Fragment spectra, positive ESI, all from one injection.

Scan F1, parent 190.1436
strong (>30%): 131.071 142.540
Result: Ion formula C9H20NO3+; adduct and structure open. A better scan would help confirm this. Elutes at 338 s. Energy setting: 50.
Peaks: 131.071 C6H11O3+ (loss of C3H9N)

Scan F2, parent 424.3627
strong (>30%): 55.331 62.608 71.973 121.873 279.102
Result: Best ion formula, uncertain: C22H50NO6+. A better scan would help confirm this. Some main peaks are unassigned, so the spectrum may be mixed. Elutes at 338 s. Energy setting: 50.

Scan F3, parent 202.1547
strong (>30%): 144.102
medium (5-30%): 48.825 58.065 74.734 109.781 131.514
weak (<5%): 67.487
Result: Ion formula C9H20N3O2+; adduct and structure open. Elutes at 339 s. Energy setting: 50.
Peaks: 58.065 C3H8N+; 144.102 C7H14NO2+ (loss of C2H6N2)

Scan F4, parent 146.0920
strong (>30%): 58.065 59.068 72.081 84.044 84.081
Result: Ion C5H12N3O2+, likely [M+H]+ of C5H11N3O2; structure open. The spectrum may be mixed. Elutes at 339 s. Energy setting: 50.
Peaks: 58.065 C3H8N+ (loss of C2H4N2O2); 72.081 C4H10N+ (loss of CH2N2O2); 84.044 C4H6NO+ (loss of CH6N2O)

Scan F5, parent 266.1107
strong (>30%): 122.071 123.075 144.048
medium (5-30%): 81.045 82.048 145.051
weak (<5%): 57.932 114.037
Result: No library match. No confident formula. By mass alone: 145.051 C7H5N4+, 122.071 C6H8N3+, 81.045 C4H5N2+. The spectrum may be mixed. Elutes at 339 s. Energy setting: 50.

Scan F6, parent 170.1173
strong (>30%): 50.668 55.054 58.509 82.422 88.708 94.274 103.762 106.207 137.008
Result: Ion formula C9H16NO2+; adduct and structure open. A better scan would help confirm this. Some main peaks are unassigned, so the spectrum may be mixed. Elutes at 339 s. Energy setting: 50.

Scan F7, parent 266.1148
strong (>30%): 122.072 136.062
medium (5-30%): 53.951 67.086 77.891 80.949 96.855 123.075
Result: Ion formula C12H17N4OS+; adduct and structure open. What was isolated is the M+1 isotope of that ion. Elutes at 339 s. Energy setting: 50.

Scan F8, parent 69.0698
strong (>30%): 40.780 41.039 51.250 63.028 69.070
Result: Ion formula C5H9+; adduct and structure open. A better scan would help confirm this. Elutes at 340 s. Energy setting: 50.

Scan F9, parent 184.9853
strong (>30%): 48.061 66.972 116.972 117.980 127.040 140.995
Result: Reads as inorganic or metal-containing ion. A better scan would help confirm this. Elutes at 340 s. Energy setting: 50.

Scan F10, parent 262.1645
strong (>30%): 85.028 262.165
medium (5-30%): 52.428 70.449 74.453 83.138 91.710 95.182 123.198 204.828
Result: Best ion formula, uncertain: C12H24NO5+. A better scan would help confirm this. Elutes at 340 s. Energy setting: 50.

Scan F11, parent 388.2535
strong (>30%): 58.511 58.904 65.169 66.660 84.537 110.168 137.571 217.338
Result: Best ion formula, uncertain: C16H38NO9+. A better scan would help confirm this. Some main peaks are unassigned, so the spectrum may be mixed. Elutes at 340 s. Energy setting: 50.

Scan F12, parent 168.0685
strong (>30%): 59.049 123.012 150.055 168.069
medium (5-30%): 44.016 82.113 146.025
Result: Ion formula C5H14NO3S+; adduct and structure open. A better scan would help confirm this. Elutes at 340 s. Energy setting: 50.

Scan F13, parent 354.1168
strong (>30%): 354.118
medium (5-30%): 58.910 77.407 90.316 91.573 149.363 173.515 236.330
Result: Ion formula C12H21KN5O5+; adduct and structure open. This ion alone may not settle the call. Elutes at 340 s. Energy setting: 50.

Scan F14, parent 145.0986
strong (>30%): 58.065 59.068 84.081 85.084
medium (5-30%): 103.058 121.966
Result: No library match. No confident formula. By mass alone: 84.081 C5H10N+, 58.065 C3H8N+. Possible markers: 84.081 (lysine or pipecolate immonium). The spectrum may be mixed. Elutes at 341 s. Energy setting: 50.

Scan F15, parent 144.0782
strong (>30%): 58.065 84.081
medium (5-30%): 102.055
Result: Best ion formula, uncertain: C8H11NNa+. This ion alone may not settle the call. The spectrum may be mixed. Elutes at 341 s. Energy setting: 50.
Peaks: 58.065 C3H8N+ (loss of C5H3Na); 84.081 C5H10N+ (loss of C3HNa)

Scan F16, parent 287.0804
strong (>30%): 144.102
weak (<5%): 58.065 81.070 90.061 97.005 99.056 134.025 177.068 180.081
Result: Best ion formula, uncertain: C9H21O6P2+. A better scan would help confirm this. Some main peaks are unassigned, so the spectrum may be mixed. The spectrum may be mixed. Elutes at 341 s. Energy setting: 50.

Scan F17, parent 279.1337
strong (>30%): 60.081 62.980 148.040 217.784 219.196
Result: Best ion formula, uncertain: C14H19N2O4+. A better scan would help confirm this. Elutes at 341 s. Energy setting: 50.

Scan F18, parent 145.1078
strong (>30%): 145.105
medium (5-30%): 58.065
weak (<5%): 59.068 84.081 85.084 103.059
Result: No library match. No confident formula. By mass alone: 84.081 C5H10N+, 58.065 C3H8N+. Possible markers: 84.081 (lysine or pipecolate immonium). Elutes at 342 s. Energy setting: 50.

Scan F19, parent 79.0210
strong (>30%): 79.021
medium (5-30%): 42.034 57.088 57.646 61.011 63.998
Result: Likely Dimethyl sulfoxide, C[S+](C)[O-] (C2H6OS, [M+H]+). Elutes at 342 s. Energy setting: 50.
Peaks: 61.011 C2H5S+ (loss of H2O); 79.021 C2H7OS+ (precursor)
Chance of each structure for C2H6OS [M+H]+: Dimethyl sulfoxide, C[S+](C)[O-]: 87%; something else: 13%

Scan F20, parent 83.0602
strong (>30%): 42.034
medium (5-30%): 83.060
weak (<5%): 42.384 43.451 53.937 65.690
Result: Ion formula C4H7N2+; adduct and structure open. A better scan would help confirm this. Elutes at 342 s. Energy setting: 50.
Peaks: 42.034 C2H4N+ (loss of C2H3N); 83.060 C4H7N2+ (precursor)

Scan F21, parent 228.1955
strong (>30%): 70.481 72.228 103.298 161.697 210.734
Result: Ion formula C13H26NO2+; adduct and structure open. A better scan would help confirm this. Some main peaks are unassigned, so the spectrum may be mixed. Elutes at 342 s. Energy setting: 50.

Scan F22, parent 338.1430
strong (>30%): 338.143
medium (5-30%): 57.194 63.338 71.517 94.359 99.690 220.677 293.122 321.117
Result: Best ion formula, uncertain: C12H21N5NaO5+. Elutes at 342 s. Energy setting: 50.

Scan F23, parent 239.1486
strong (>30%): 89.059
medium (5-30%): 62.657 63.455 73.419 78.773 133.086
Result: Ion formula C10H23O6+; adduct and structure open. A better scan would help confirm this. Elutes at 342 s. Energy setting: 50.
Peaks: 89.059 C4H9O2+; 133.086 C6H13O3+
Chance of each structure for C10H22O6 [M+H]+: pentaethylene glycol, OCCOCCOCCOCCOCCO: 27%; something else: 73%

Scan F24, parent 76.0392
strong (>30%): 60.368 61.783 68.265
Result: Ion formula C2H6NO2+; adduct and structure open. A better scan would help confirm this. Some main peaks are unassigned, so the spectrum may be mixed. Elutes at 342 s. Energy setting: 50.

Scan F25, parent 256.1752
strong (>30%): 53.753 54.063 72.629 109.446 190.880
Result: Best ion formula, uncertain: C10H26NO6+. This ion alone may not settle the call. Some main peaks are unassigned, so the spectrum may be mixed. Elutes at 343 s. Energy setting: 50.

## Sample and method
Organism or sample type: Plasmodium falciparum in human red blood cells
Instrument: Thermo Orbitrap Exploris 240
Sample metadata: material: red blood cells; time: 8 h; strain: PfD7-GFP; health: infected; treatment: vehicle (DMSO); chromatography: HILIC; Atlantis Premier BEH Z-HILIC (100 x 2.1mm, 1.7um)
Study: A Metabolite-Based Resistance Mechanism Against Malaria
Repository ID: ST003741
